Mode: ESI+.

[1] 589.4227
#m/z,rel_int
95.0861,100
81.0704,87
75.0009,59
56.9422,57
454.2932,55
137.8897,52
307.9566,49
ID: Tentative composition C32H62O7P+. A better scan would help confirm this. RT 19.6 min.

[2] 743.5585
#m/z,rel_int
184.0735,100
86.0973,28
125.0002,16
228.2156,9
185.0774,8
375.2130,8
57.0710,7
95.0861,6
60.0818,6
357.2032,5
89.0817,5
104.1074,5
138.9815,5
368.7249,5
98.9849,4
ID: By mass alone: 95.0861 C7H11+, 86.0973 C5H12N+. No formula scored well. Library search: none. RT 19.7 min.

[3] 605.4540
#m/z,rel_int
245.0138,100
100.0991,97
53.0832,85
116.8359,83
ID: Tentative composition C33H66O7P+. A better scan would help confirm this. Much of the strong signal is not assigned to this ion. RT 19.7 min.

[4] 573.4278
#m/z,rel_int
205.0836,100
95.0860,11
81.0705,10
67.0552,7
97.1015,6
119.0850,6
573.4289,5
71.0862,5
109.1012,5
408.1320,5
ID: Tentative composition C37H58NaO3+. RT 19.9 min.
Peak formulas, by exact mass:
  m/z 67.0552 C5H7+
  m/z 71.0862 C5H11+
  m/z 81.0705 C6H9+
  m/z 95.0860 C7H11+
  m/z 97.1015 C7H13+
  m/z 109.1012 C8H13+
  m/z 205.0836 C10H14NaO3+
  m/z 573.4289 C37H58NaO3+ (precursor)

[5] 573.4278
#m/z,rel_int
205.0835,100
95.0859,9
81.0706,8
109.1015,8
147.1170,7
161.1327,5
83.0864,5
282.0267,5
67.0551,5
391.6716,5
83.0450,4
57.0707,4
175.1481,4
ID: Tentative composition C37H58NaO3+. RT 20.0 min.
Peak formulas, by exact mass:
  m/z 57.0707 C4H9+
  m/z 67.0551 C5H7+
  m/z 81.0706 C6H9+
  m/z 83.0864 C6H11+
  m/z 95.0859 C7H11+
  m/z 109.1015 C8H13+
  m/z 147.1170 C11H15+
  m/z 161.1327 C12H17+
  m/z 175.1481 C13H19+
  m/z 205.0835 C10H14NaO3+

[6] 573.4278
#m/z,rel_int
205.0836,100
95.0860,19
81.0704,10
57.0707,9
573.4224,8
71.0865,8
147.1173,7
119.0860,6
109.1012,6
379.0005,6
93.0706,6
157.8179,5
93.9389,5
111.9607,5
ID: Tentative composition C37H58NaO3+. RT 20.0 min.
Peak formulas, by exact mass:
  m/z 57.0707 C4H9+
  m/z 71.0865 C5H11+
  m/z 81.0704 C6H9+
  m/z 93.0706 C7H9+
  m/z 95.0860 C7H11+
  m/z 109.1012 C8H13+
  m/z 119.0860 C9H11+
  m/z 147.1173 C11H15+
  m/z 205.0836 C10H14NaO3+

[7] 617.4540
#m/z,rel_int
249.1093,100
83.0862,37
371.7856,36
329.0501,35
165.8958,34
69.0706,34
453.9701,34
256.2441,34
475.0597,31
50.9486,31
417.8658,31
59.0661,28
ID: Tentative composition C34H66O7P+. A better scan would help confirm this. Much of the strong signal is not assigned to this ion. RT 20.1 min.

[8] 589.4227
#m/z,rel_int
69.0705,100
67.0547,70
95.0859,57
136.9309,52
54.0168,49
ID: Tentative composition C32H62O7P+. A better scan would help confirm this. RT 20.2 min.
Possible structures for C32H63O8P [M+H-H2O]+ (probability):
  CCCCCCCCCCCCCC(=O)OCC(COP(=O)(O)OC)OC(=O)CCCCCCCCCCCCC: 0.18
  none of these: 0.82
Peak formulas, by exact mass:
  m/z 67.0547 C5H7+
  m/z 69.0705 C5H9+
  m/z 95.0859 C7H11+

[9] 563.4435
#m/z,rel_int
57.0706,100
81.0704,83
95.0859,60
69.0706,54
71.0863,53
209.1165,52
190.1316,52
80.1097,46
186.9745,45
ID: Likely formula C36H60O3 ([M+Na]+, ion C36H60NaO3+). A better scan would help confirm this. RT 20.2 min.
Possible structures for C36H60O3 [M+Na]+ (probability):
  CC(=O)CCCCCCC(=O)OC1CCC2(C)C(=CCC3C2CCC2(C)C(C(C)CCCC(C)C)CCC32)C1: 0.12
  CC(C)CCCC(C)C1CCC2C3CC=C4CC(OC(=O)CCCCCCCC=O)CCC4(C)C3CCC12C: 0.11
  none of these: 0.77
Peak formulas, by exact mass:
  m/z 57.0706 C4H9+
  m/z 69.0706 C5H9+
  m/z 71.0863 C5H11+
  m/z 81.0704 C6H9+
  m/z 95.0859 C7H11+
  m/z 209.1165 C10H18NaO3+

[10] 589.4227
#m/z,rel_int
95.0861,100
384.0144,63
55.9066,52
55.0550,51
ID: Tentatively the lipid PA 29:0 (C32H63O8P, [M+H-H2O]+). A better scan would help confirm this. RT 20.2 min.
Peak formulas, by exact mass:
  m/z 55.0550 C4H7+
  m/z 95.0861 C7H11+

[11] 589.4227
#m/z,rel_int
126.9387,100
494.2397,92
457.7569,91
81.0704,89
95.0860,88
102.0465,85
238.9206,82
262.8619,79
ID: Tentative composition C32H62O7P+. A better scan would help confirm this. RT 20.3 min.

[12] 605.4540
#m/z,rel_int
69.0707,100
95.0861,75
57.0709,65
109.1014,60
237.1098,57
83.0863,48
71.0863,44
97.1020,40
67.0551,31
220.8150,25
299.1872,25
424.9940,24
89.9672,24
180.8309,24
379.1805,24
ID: By mass alone: 109.1014 C8H13+, 97.1020 C7H13+, 95.0861 C7H11+, 83.0863 C6H11+. No formula scored well. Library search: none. RT 20.3 min.

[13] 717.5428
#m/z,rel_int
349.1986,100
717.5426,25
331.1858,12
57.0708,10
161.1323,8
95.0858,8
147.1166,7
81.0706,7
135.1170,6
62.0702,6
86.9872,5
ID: Tentative composition C45H74NaO5+. RT 20.3 min.

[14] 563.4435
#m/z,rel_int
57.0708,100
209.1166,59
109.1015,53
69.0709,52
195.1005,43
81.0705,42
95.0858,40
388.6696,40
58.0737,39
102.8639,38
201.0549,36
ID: Likely formula C36H60O3 ([M+Na]+, ion C36H60NaO3+). A better scan would help confirm this. RT 20.3 min.
Possible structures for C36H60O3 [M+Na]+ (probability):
  CC(=O)CCCCCCC(=O)OC1CCC2(C)C(=CCC3C2CCC2(C)C(C(C)CCCC(C)C)CCC32)C1: 0.12
  CC(C)CCCC(C)C1CCC2C3CC=C4CC(OC(=O)CCCCCCCC=O)CCC4(C)C3CCC12C: 0.11
  none of these: 0.77
Peak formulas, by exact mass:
  m/z 57.0708 C4H9+
  m/z 69.0709 C5H9+
  m/z 81.0705 C6H9+
  m/z 95.0858 C7H11+
  m/z 109.1015 C8H13+
  m/z 195.1005 C9H16NaO3+
  m/z 209.1166 C10H18NaO3+

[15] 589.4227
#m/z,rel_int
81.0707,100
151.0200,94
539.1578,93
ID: Tentative composition C32H62O7P+. A better scan would help confirm this. RT 20.3 min.

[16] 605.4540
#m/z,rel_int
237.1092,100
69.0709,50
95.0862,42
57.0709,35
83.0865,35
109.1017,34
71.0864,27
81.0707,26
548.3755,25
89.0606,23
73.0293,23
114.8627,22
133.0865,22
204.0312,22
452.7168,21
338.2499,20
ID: By mass alone: 133.0865 C6H13O3+, 109.1017 C8H13+, 95.0862 C7H11+. No formula scored well. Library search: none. RT 20.3 min.

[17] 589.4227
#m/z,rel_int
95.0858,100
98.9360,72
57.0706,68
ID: Tentatively the lipid PA 29:0 (C32H63O8P, [M+H-H2O]+). RT 20.4 min.
Peak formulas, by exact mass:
  m/z 57.0706 C4H9+
  m/z 95.0858 C7H11+

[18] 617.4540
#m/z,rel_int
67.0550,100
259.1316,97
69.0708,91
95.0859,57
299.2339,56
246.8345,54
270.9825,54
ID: Tentatively the lipid PA 31:0 (C34H67O8P, [M+H-H2O]+). A better scan would help confirm this. RT 20.4 min.
Peak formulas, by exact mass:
  m/z 67.0550 C5H7+
  m/z 69.0708 C5H9+
  m/z 95.0859 C7H11+
  m/z 259.1316 C9H24O6P+

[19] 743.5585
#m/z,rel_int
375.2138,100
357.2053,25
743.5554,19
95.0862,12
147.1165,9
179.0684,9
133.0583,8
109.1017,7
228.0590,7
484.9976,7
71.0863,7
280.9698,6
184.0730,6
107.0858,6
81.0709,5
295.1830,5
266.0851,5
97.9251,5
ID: By mass alone: 109.1017 C8H13+, 107.0858 C8H11+, 95.0862 C7H11+. No formula scored well. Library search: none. RT 20.4 min.

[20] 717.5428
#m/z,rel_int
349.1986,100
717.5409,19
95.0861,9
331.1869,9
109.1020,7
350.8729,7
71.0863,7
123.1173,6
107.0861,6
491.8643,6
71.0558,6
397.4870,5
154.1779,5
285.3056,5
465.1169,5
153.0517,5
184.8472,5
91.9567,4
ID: By mass alone: 123.1173 C9H15+, 109.1020 C8H13+, 107.0861 C8H11+, 95.0861 C7H11+, 71.0863 C5H11+. Candidate ion formulas, none certain: C39H77N2O7S+ (57% of fragment height). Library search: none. RT 20.5 min.

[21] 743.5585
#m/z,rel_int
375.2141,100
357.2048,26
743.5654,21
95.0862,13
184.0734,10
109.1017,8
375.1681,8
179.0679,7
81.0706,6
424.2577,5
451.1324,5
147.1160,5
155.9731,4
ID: By mass alone: 109.1017 C8H13+, 95.0862 C7H11+, 81.0706 C6H9+. No formula scored well. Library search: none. RT 20.5 min.

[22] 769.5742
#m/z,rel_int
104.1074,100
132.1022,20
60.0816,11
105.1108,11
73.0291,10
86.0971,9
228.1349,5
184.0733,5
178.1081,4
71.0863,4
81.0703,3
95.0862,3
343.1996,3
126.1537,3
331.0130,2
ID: By mass alone: 132.1022 C6H14NO2+, 104.1074 C5H14NO+, 86.0971 C5H12N+, 73.0291 C3H5O2+. No formula scored well. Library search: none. RT 20.5 min.

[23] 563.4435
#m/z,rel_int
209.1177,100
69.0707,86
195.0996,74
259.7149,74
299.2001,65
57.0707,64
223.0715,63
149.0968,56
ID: Likely formula C36H60O3 ([M+Na]+, ion C36H60NaO3+). A better scan would help confirm this. RT 20.5 min.
Possible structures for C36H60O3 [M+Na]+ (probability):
  CC(=O)CCCCCCC(=O)OC1CCC2(C)C(=CCC3C2CCC2(C)C(C(C)CCCC(C)C)CCC32)C1: 0.12
  CC(C)CCCC(C)C1CCC2C3CC=C4CC(OC(=O)CCCCCCCC=O)CCC4(C)C3CCC12C: 0.11
  none of these: 0.77
Peak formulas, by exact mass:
  m/z 57.0707 C4H9+
  m/z 69.0707 C5H9+
  m/z 149.0968 C10H13O+
  m/z 195.0996 C9H16NaO3+
  m/z 209.1177 C12H17O3+
  m/z 299.2001 C18H28NaO2+

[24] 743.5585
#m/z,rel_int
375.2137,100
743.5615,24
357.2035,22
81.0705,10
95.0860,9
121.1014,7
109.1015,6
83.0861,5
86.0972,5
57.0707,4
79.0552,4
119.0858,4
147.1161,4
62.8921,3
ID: By mass alone: 121.1014 C9H13+, 109.1015 C8H13+, 95.0860 C7H11+, 83.0861 C6H11+, 81.0705 C6H9+. No formula scored well. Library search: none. RT 20.5 min.

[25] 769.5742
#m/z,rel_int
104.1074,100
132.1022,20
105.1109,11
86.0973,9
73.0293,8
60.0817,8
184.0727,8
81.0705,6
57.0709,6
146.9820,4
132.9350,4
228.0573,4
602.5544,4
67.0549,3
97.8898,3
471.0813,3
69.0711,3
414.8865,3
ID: By mass alone: 132.1022 C6H14NO2+, 104.1074 C5H14NO+, 86.0973 C5H12N+, 81.0705 C6H9+. No formula scored well. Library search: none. RT 20.6 min.

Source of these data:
Species: Homo sapiens
MS platform: Q Exactive Plus
This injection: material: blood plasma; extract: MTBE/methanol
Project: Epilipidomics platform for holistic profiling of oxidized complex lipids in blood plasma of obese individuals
